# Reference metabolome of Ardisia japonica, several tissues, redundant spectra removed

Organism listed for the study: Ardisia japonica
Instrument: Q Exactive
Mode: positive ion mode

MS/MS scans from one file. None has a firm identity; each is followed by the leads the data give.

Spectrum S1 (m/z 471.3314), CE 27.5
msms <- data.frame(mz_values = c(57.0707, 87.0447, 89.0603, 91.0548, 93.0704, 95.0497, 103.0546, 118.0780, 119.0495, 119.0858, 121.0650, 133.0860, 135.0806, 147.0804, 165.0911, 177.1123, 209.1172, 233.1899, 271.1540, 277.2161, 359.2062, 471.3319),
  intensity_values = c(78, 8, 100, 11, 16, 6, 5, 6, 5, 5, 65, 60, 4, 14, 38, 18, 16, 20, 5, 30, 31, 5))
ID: Likely CC(C)(C)CC(C)(C)c1ccc(OCCOCCOCCOCCOCCOCCO)cc1 (C26H46O7, [M+H]+). Confidence 0.76.
Annotated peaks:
- 471.3319 C26H47O7+ (precursor)
- 359.2062 C18H31O7+ loss of C8H16
- 277.2161 C18H29O2+ loss of C8H18O5
- 271.1540 C14H23O5+
- 233.1899 C16H25O+
- 209.1172 C12H17O3+
- 165.0911 C10H13O2+
- 147.0804 C10H11O+
- 135.0806 C9H11O+
- 121.0650 C8H9O+
- 119.0858 C9H11+
- 119.0495 C8H7O+
- 103.0546 C8H7+
- 95.0497 C6H7O+
- 93.0704 C7H9+
- 91.0548 C7H7+
- 87.0447 C4H7O2+
- 57.0707 C4H9+
Possible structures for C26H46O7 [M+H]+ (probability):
- 76% CC(C)(C)CC(C)(C)c1ccc(OCCOCCOCCOCCOCCOCCO)cc1
- 24% something else

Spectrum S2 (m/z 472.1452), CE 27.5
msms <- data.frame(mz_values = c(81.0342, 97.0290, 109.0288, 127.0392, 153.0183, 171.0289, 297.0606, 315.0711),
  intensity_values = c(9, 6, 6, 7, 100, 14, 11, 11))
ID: C20H26NO12+; most likely C20H22O12 as [M+NH4]+. No structure assigned. Class: Organooxygen compounds. Confidence 0.99.
Annotated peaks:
- 315.0711 C13H15O9+ loss of C7H11NO3
- 297.0606 C13H13O8+ loss of C7H13NO4
- 171.0289 C7H7O5+
- 153.0183 C7H5O4+
- 127.0392 C6H7O3+
- 109.0288 C6H5O2+
- 97.0290 C5H5O2+
- 81.0342 C5H5O+
Possible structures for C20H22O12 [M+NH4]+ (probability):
- 19% COc1cc(OC2OC(COC(=O)c3cc(O)c(O)c(O)c3)C(O)C(O)C2O)ccc1O
- 81% something else

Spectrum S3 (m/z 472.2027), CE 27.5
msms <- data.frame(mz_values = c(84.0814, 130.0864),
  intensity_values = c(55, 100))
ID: Tentative composition C18H34NO13+. Confidence 0.82.
Annotated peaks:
- 130.0864 C6H12NO2+
- 84.0814 C5H10N+

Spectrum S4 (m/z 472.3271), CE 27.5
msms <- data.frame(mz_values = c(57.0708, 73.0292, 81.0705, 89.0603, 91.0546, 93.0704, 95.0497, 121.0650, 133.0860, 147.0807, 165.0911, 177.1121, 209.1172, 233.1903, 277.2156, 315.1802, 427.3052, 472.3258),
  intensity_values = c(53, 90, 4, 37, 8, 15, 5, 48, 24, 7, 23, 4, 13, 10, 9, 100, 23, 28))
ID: C25H46NO7+; most likely C25H42O7 as [M+NH4]+. No structure assigned. Confidence 0.79.
Annotated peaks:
- 472.3258 C25H46NO7+ (precursor)
- 427.3052 C24H43O6+ loss of CH3NO
- 315.1802 C16H27O6+ loss of C9H19NO
- 277.2156 C18H29O2+ loss of C7H17NO5
- 233.1903 C16H25O+
- 209.1172 C12H17O3+
- 165.0911 C10H13O2+
- 147.0807 C10H11O+
- 121.0650 C8H9O+
- 95.0497 C6H7O+
- 93.0704 C7H9+
- 91.0546 C7H7+
- 81.0705 C6H9+
- 73.0292 C3H5O2+
- 57.0708 C4H9+
Possible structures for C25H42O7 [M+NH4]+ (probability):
- 17% CC(C)(C)CC(C)(C)c1ccc(OCCOCCOCCOCCOCCOC=O)cc1 (in silico)
- 83% something else

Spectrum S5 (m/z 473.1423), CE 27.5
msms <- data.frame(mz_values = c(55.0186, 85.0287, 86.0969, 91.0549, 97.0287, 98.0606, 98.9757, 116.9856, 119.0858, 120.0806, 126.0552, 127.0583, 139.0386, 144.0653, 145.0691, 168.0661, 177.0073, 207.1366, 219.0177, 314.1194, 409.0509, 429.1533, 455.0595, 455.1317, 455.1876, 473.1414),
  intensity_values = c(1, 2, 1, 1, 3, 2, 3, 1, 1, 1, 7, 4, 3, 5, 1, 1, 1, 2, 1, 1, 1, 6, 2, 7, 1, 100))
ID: Mass differences fit H2O to 455.1317, CO2 to 429.1533. Fragments with one fitting formula: 168.0661 C8H10NO3+, 144.0653 C6H10NO3+, 139.0386 C7H7O3+, 126.0552 C6H8NO2+, 120.0806 C8H10N+, 119.0858 C9H11+, 98.0606 C5H8NO+, 97.0287 C5H5O2+, 86.0969 C5H12N+, 85.0287 C4H5O2+. Often a marker: 86.0969 (leucine or isoleucine immonium); isomers are possible.

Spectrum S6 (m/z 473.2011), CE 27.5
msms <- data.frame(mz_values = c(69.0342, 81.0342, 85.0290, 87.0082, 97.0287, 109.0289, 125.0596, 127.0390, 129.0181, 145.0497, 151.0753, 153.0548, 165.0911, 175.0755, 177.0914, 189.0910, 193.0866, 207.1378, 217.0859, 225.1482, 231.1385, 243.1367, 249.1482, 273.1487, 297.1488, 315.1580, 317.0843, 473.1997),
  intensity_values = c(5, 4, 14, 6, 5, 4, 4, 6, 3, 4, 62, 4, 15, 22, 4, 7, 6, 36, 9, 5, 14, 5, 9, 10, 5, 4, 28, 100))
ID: C22H33O11+; most likely C22H32O11 as [M+H]+. No structure assigned. Confidence 0.88.
Annotated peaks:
- 473.1997 C22H33O11+ (precursor)
- 297.1488 C19H21O3+ loss of C3H12O8
- 273.1487 C17H21O3+
- 249.1482 C15H21O3+
- 231.1385 C15H19O2+
- 225.1482 C13H21O3+
- 217.0859 C13H13O3+
- 207.1378 C13H19O2+
- 193.0866 C11H13O3+
- 189.0910 C12H13O2+
- 177.0914 C11H13O2+
- 175.0755 C11H11O2+
- 165.0911 C10H13O2+
- 153.0548 C8H9O3+
- 151.0753 C9H11O2+
- 145.0497 C6H9O4+
- 129.0181 C5H5O4+
- 127.0390 C6H7O3+
- 125.0596 C7H9O2+
- 109.0289 C6H5O2+
- 97.0287 C5H5O2+
- 87.0082 C3H3O3+
- 85.0290 C4H5O2+
- 81.0342 C5H5O+
- 69.0342 C4H5O+

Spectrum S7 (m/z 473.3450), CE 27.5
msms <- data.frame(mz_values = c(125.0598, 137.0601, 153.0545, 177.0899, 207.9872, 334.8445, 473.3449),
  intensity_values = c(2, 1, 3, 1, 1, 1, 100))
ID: Ranked ion formulas (unconfirmed): C24H50NaO7+ (65% of fragment height). Fragments with one fitting formula: 153.0545 C8H9O3+, 137.0601 C8H9O2+, 125.0598 C7H9O2+.

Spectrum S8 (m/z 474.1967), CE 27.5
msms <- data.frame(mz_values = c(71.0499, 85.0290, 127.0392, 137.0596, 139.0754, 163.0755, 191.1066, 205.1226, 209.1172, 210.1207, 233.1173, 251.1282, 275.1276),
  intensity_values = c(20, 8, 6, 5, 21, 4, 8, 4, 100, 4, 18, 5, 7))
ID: C21H32NO11+; most likely C21H28O11 as [M+NH4]+. No structure assigned. Confidence 0.72.
Annotated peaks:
- 275.1276 C16H19O4+ loss of C5H13NO7
- 251.1282 C14H19O4+
- 233.1173 C14H17O3+
- 209.1172 C12H17O3+
- 205.1226 C13H17O2+
- 191.1066 C12H15O2+
- 163.0755 C10H11O2+
- 139.0754 C8H11O2+
- 137.0596 C8H9O2+
- 127.0392 C6H7O3+
- 85.0290 C4H5O2+
- 71.0499 C4H7O+

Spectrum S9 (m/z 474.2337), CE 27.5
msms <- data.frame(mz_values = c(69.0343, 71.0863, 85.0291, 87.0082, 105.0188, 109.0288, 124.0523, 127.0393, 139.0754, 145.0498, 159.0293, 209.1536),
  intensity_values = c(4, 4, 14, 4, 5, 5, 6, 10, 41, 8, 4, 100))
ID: Tentative composition C22H36NO10+. Confidence 0.84.
Annotated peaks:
- 209.1536 C13H21O2+
- 159.0293 C6H7O5+
- 145.0498 C6H9O4+
- 139.0754 C8H11O2+
- 127.0393 C6H7O3+
- 109.0288 C6H5O2+
- 105.0188 C3H5O4+
- 87.0082 C3H3O3+
- 85.0291 C4H5O2+
- 71.0863 C5H11+
- 69.0343 C4H5O+

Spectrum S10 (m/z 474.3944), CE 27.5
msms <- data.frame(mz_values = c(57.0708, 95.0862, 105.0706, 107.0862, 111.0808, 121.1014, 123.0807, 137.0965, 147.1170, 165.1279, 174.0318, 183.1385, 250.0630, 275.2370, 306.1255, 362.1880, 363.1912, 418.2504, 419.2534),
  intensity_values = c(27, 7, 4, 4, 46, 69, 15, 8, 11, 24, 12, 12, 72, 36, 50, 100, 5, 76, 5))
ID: The ion is C30H52NO3+.

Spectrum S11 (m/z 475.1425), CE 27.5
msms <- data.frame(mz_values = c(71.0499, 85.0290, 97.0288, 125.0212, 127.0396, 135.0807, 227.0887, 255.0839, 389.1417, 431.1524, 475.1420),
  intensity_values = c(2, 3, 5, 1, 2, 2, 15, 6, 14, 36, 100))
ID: Tentative composition C18H28NaO13+. Confidence 0.61.
Annotated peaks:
- 475.1420 C18H28NaO13+ (precursor)
- 431.1524 C17H28NaO11+ loss of CO2
- 389.1417 C15H26NaO10+ loss of C3H2O3
- 255.0839 C10H16NaO6+
- 227.0887 C9H16NaO5+
- 135.0807 C9H11O+
- 127.0396 C6H7O3+
- 125.0212 C4H6NaO3+
- 97.0288 C5H5O2+
- 85.0290 C4H5O2+
- 71.0499 C4H7O+

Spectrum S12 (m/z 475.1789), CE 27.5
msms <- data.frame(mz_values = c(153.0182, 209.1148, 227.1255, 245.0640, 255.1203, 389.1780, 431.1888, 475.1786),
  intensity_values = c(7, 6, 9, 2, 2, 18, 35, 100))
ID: C19H32NaO12+; most likely C19H32O12 as [M+Na]+. No structure assigned. Confidence 0.85.
Annotated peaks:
- 475.1786 C19H32NaO12+ (precursor)
- 431.1888 C18H32NaO10+ loss of CO2
- 389.1780 C16H30NaO9+ loss of C3H2O3
- 255.1203 C11H20NaO5+
- 245.0640 C8H14NaO7+
- 227.1255 C10H20NaO4+
- 209.1148 C10H18NaO3+
- 153.0182 C7H5O4+

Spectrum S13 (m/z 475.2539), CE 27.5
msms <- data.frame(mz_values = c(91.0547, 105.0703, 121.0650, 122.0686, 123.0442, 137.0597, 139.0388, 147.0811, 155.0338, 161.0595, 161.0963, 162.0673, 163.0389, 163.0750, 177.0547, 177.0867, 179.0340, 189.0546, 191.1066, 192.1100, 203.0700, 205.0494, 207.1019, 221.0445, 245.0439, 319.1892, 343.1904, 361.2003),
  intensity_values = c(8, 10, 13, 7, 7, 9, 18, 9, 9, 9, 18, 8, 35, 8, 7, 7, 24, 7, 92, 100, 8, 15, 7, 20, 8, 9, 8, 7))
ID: Fragments with one fitting formula: 155.0338 C7H7O4+, 139.0388 C7H7O3+, 123.0442 C7H7O2+, 121.0650 C8H9O+, 105.0703 C8H9+, 91.0547 C7H7+.

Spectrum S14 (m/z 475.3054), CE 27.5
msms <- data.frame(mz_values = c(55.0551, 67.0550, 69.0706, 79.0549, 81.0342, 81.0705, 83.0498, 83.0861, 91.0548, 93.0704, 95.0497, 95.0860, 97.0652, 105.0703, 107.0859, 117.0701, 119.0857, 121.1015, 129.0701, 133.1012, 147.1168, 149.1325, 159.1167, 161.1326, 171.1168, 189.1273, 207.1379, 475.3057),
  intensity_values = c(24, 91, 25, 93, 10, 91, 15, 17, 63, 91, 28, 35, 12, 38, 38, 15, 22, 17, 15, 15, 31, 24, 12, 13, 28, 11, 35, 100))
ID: Tentative composition C28H43O6+. Confidence 0.59.
Annotated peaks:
- 475.3057 C28H43O6+ (precursor)
- 207.1379 C13H19O2+
- 189.1273 C13H17O+
- 171.1168 C13H15+
- 161.1326 C12H17+
- 159.1167 C12H15+
- 149.1325 C11H17+
- 147.1168 C11H15+
- 133.1012 C10H13+
- 129.0701 C10H9+
- 121.1015 C9H13+
- 119.0857 C9H11+
- 117.0701 C9H9+
- 107.0859 C8H11+
- 105.0703 C8H9+
- 97.0652 C6H9O+
- 95.0860 C7H11+
- 95.0497 C6H7O+
- 93.0704 C7H9+
- 91.0548 C7H7+
- 83.0861 C6H11+
- 83.0498 C5H7O+
- 81.0705 C6H9+
- 81.0342 C5H5O+
- 79.0549 C6H7+
- 69.0706 C5H9+
- 67.0550 C5H7+
- 55.0551 C4H7+

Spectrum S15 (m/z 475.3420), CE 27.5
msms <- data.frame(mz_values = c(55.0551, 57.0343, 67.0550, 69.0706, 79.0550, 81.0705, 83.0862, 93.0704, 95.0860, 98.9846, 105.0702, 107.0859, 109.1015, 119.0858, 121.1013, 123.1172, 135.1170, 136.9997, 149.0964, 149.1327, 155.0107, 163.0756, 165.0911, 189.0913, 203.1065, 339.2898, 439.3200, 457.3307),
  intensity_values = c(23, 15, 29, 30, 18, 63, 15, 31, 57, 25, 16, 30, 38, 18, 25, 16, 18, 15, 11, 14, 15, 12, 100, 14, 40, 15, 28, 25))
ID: Tentative composition C29H47O5+. Confidence 0.84.
Annotated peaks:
- 457.3307 C29H45O4+ loss of H2O
- 439.3200 C29H43O3+ loss of 2 H2O
- 339.2898 C21H39O3+ loss of C8H8O2
- 203.1065 C13H15O2+
- 189.0913 C12H13O2+
- 165.0911 C10H13O2+
- 163.0756 C10H11O2+
- 149.1327 C11H17+
- 149.0964 C10H13O+
- 135.1170 C10H15+
- 123.1172 C9H15+
- 121.1013 C9H13+
- 119.0858 C9H11+
- 109.1015 C8H13+
- 107.0859 C8H11+
- 105.0702 C8H9+
- 95.0860 C7H11+
- 93.0704 C7H9+
- 83.0862 C6H11+
- 81.0705 C6H9+
- 79.0550 C6H7+
- 69.0706 C5H9+
- 67.0550 C5H7+
- 57.0343 C3H5O+
- 55.0551 C4H7+

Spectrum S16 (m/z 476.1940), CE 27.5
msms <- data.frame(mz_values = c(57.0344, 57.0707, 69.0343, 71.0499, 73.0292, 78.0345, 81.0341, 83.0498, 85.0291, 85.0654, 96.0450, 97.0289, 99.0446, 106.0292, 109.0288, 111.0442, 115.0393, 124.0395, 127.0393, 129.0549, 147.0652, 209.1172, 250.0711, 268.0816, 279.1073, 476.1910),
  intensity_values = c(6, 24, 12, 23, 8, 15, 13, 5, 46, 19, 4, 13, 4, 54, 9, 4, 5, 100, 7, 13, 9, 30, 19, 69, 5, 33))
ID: Ranked ion formulas (unconfirmed): C19H37NNaO7P2+ (68% of fragment height); C23H31N3O6P+ (72% of fragment height). Fragments with one fitting formula: 147.0652 C6H11O4+, 129.0549 C6H9O3+, 127.0393 C6H7O3+, 124.0395 C6H6NO2+, 109.0288 C6H5O2+, 97.0289 C5H5O2+, 85.0654 C5H9O+.

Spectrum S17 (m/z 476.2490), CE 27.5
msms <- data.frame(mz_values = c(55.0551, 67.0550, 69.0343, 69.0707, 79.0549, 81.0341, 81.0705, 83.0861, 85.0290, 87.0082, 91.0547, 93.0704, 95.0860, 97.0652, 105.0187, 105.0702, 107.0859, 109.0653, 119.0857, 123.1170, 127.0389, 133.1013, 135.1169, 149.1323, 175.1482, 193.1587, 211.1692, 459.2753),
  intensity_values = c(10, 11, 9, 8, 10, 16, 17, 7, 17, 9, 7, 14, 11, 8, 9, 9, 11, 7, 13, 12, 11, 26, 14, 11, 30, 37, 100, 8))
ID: Tentatively CC1=CC(=O)CC(C)(C)C1CCC(C)OC1OC(COC(=O)CC(=O)O)C(O)C(O)C1O or a related isomer (C22H34O10, [M+NH4]+). Confidence 0.50.
Annotated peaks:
- 211.1692 C13H23O2+
- 193.1587 C13H21O+
- 175.1482 C13H19+
- 149.1323 C11H17+
- 135.1169 C10H15+
- 133.1013 C10H13+
- 127.0389 C6H7O3+
- 123.1170 C9H15+
- 119.0857 C9H11+
- 109.0653 C7H9O+
- 107.0859 C8H11+
- 105.0702 C8H9+
- 105.0187 C3H5O4+
- 97.0652 C6H9O+
- 95.0860 C7H11+
- 93.0704 C7H9+
- 91.0547 C7H7+
- 87.0082 C3H3O3+
- 85.0290 C4H5O2+
- 83.0861 C6H11+
- 81.0705 C6H9+
- 81.0341 C5H5O+
- 79.0549 C6H7+
- 69.0707 C5H9+
- 69.0343 C4H5O+
- 67.0550 C5H7+
- 55.0551 C4H7+
Possible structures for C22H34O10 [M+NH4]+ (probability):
- 35% CC1=CC(=O)CC(C)(C)C1CCC(C)OC1OC(COC(=O)CC(=O)O)C(O)C(O)C1O
- 65% something else

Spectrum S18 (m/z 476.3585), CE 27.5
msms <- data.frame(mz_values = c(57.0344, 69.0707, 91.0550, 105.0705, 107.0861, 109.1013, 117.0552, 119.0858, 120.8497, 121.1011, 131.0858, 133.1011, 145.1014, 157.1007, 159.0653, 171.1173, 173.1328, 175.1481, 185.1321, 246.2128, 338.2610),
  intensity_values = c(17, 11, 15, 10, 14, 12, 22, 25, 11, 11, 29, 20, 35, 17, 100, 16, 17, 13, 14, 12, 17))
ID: Ranked ion formulas (unconfirmed): C25H50NO7+ (70% of fragment height). If C25H50NO7+: assigned ions: 185.1321 C14H17+, 175.1481 C13H19+, 173.1328 C13H17+, 171.1173 C13H15+, 159.0653 C7H11O4+, 157.1007 C12H13+, 145.1014 C11H13+, 133.1011 C10H13+, 131.0858 C10H11+, 121.1011 C9H13+, 119.0858 C9H11+, 117.0552 C5H9O3+, 109.1013 C8H13+, 107.0861 C8H11+, 105.0705 C8H9+, 91.0550 C7H7+, 69.0707 C5H9+, 57.0344 C3H5O+.

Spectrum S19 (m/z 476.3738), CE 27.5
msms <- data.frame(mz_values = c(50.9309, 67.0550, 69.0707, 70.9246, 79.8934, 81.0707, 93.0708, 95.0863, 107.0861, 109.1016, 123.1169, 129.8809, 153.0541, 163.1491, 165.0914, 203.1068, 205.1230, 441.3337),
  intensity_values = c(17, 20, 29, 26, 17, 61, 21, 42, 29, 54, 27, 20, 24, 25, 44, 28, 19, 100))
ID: Fragments with one fitting formula: 165.0914 C10H13O2+, 123.1169 C9H15+, 109.1016 C8H13+, 107.0861 C8H11+.
